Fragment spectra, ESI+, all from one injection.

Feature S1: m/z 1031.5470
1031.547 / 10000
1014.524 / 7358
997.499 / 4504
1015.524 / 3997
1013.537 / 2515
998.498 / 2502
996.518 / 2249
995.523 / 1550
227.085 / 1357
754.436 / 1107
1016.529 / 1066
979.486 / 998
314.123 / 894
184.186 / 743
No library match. Formula: undetermined. Neutral losses: H2O to 1013.537, 2 H2O to 995.523. tR 246 s.

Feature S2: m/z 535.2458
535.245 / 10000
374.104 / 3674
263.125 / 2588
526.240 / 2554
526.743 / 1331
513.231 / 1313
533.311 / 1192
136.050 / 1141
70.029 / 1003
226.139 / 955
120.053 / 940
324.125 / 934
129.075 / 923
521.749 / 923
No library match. Formula: undetermined. Small ions: 136.050 C6H6N3O+, 70.029 C3H4NO+. tR 248 s.

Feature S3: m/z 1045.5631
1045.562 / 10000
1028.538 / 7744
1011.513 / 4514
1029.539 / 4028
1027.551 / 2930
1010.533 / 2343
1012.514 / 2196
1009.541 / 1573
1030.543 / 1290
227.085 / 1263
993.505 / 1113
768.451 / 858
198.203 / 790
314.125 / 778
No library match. Formula: undetermined. Neutral losses: H2O to 1027.551, 2 H2O to 1009.541. tR 254 s.

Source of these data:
Organism listed for the study: Skin microbe isolates
MS platform: impact HD
Study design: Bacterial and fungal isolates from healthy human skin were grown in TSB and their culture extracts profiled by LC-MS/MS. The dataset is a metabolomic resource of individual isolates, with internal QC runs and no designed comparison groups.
Extract: SPE HLB, 100% MeOH elution
Material: culture extract of skin isolate
Medium: TSB
Setting: human skin isolate
Data set: Human Skin Microbiome Isolates
